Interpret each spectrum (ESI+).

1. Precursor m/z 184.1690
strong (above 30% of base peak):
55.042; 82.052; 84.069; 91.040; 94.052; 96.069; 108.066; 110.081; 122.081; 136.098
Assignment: Tentative composition C11H22NO+. Much of the strong signal is not assigned to this ion. Retention time: 1.0 min.

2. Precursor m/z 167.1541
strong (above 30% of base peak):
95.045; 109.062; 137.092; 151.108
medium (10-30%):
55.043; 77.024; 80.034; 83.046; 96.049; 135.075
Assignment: Tentative composition C10H19N2+. A better scan would help confirm this. Much of the strong signal is not assigned to this ion. Retention time: 1.1 min.

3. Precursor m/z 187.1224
strong (above 30% of base peak):
91.042; 118.051; 171.077
medium (10-30%):
65.027; 117.046 [C7H5N2+]; 172.083
weak (below 10%):
102.036; 119.052; 145.063; 174.112
Assignment: C12H15N2+; most likely C12H14N2 as [M+H]+. No structure assigned. A better scan would help confirm this. Retention time: 1.2 min.

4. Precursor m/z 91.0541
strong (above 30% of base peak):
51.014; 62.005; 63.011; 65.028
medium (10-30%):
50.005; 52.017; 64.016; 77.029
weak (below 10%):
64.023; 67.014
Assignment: Ion formula C7H7+; adduct and structure open. A better scan would help confirm this. Much of the strong signal is not assigned to this ion. Retention time: 1.2 min.

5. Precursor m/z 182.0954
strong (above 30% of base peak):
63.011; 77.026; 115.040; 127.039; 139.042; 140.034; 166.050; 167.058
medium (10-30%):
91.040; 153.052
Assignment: Not annotated. Retention time: 1.2 min.

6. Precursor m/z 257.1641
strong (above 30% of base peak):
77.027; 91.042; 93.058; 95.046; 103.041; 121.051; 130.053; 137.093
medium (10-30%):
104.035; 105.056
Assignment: Tentative formulas, best first: C16H21N2O+, score 0.71. The first would be C16H20N2O as [M+H]+. Retention time: 1.2 min.

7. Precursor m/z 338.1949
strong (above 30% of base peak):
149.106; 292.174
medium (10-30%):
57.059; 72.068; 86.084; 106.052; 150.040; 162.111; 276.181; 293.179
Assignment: Not annotated. Retention time: 1.2 min.

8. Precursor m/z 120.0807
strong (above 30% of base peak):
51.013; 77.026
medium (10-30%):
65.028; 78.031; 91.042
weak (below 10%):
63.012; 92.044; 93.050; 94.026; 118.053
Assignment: Ion formula C8H10N+; adduct and structure open. A better scan would help confirm this. Much of the strong signal is not assigned to this ion. Retention time: 1.3 min.

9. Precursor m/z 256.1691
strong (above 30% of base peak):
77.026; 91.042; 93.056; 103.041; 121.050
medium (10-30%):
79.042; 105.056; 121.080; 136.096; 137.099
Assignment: Tentative composition C17H22NO+. Retention time: 1.3 min.

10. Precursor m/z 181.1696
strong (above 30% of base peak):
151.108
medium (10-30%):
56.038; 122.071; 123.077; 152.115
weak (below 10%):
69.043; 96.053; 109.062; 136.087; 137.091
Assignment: Tentative composition C11H21N2+. A better scan would help confirm this. Much of the strong signal is not assigned to this ion. Retention time: 1.3 min.

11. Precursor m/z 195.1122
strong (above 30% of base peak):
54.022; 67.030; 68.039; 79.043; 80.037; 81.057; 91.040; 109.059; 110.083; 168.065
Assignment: Tentative composition C10H15N2O2+. Much of the strong signal is not assigned to this ion. Retention time: 1.4 min.

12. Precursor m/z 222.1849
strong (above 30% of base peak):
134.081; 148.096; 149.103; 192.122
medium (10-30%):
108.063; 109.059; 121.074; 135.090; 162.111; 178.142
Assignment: Ion formula C14H24NO+; adduct and structure open. A better scan would help confirm this. Much of the strong signal is not assigned to this ion. Retention time: 1.4 min.

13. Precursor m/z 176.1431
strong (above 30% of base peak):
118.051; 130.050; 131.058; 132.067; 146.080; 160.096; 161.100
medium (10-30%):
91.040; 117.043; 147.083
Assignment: Tentative composition C12H18N+. This ion alone may not settle the call. Much of the strong signal is not assigned to this ion. Retention time: 1.4 min.

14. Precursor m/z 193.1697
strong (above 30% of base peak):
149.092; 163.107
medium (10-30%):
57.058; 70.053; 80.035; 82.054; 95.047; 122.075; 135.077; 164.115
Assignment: No confident match or formula. Retention time: 1.4 min.

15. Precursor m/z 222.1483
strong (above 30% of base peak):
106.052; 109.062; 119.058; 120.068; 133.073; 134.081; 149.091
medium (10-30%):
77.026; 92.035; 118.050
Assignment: No annotation. Retention time: 1.5 min.

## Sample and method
Source given for the study: Marine sponges, algae and tunicates
Study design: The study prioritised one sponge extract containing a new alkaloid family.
Sample metadata: material: marine sponge n-BuOH extract; method: UPLC-QTOF MS/MS, Agilent 6545; extract: n-BuOH partition of EtOH extract
Study: Marine Specimens Lab
Accession: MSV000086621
